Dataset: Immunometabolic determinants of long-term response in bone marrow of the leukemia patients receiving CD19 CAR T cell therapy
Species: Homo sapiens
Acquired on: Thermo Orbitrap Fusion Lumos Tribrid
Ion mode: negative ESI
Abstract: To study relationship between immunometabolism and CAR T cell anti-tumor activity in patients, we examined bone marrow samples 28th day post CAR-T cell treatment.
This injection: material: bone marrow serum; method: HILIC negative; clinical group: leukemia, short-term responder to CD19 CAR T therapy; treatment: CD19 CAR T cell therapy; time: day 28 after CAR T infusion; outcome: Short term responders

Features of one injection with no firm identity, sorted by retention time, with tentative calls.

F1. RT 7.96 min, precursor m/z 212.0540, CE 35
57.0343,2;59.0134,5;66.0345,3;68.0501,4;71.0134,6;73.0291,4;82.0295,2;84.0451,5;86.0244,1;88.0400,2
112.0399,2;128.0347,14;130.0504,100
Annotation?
By mass alone: 130.0504 C5H8NO3-, 128.0347 C5H6NO3-, 84.0451 C4H6NO-, 71.0134 C3H3O2-, 59.0134 C2H3O2-. Formula: undetermined. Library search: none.

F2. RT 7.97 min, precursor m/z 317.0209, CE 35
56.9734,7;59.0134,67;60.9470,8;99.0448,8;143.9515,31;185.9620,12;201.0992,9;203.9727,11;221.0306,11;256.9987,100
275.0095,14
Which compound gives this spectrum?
Mass differences fit C2H2O to 275.0095, C2H4O2 to 256.9987. Ranked ion formulas (unconfirmed): C9H11N4O5P2- (83% of fragment height). The first would be C9H12N4O5P2 as [M-H]-. Assuming C9H11N4O5P2-: main product ions: 275.0095 C7H9N4O4P2-, 256.9987 C7H7N4O3P2-, 203.9727 C4H4N3O3P2-, 99.0448 C5H7O2-, 59.0134 C2H3O2-. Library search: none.

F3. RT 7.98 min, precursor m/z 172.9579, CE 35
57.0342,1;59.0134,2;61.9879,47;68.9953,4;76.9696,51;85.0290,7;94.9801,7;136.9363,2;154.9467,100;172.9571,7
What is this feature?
Reads as inorganic or metal-containing ion. Estimated probability 0.80.

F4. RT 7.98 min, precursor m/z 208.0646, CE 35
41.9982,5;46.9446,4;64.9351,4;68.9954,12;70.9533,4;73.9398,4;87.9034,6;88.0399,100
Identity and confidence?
Ranked ion formulas (unconfirmed): C7H14NO4S- (47% of fragment height). The first would be C7H15NO4S as [M-H]-. Assuming C7H14NO4S-: peaks explained: 88.0399 C3H6NO2-, 41.9982 CNO-. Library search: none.

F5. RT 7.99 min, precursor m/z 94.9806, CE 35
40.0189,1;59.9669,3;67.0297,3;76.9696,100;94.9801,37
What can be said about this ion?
Reads as inorganic or metal-containing ion. A better scan would help confirm this. Estimated probability 0.78.

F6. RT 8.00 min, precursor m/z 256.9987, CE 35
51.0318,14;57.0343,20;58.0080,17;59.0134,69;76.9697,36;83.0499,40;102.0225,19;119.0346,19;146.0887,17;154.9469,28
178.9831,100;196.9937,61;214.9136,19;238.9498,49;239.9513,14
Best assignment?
By mass alone: 119.0346 C4H7O4-, 59.0134 C2H3O2-, 57.0343 C3H5O-. Formula: undetermined. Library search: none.

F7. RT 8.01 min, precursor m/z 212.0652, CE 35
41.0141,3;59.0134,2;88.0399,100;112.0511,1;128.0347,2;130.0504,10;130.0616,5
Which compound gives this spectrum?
By mass alone: 130.0504 C5H8NO3-, 88.0399 C3H6NO2-. Formula: undetermined. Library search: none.

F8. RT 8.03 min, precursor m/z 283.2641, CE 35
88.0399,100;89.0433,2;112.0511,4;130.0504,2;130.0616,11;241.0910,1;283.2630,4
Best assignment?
Composition C18H35O2-; not identified further. Some main peaks are unassigned, so the spectrum may be mixed. The spectrum may be mixed.
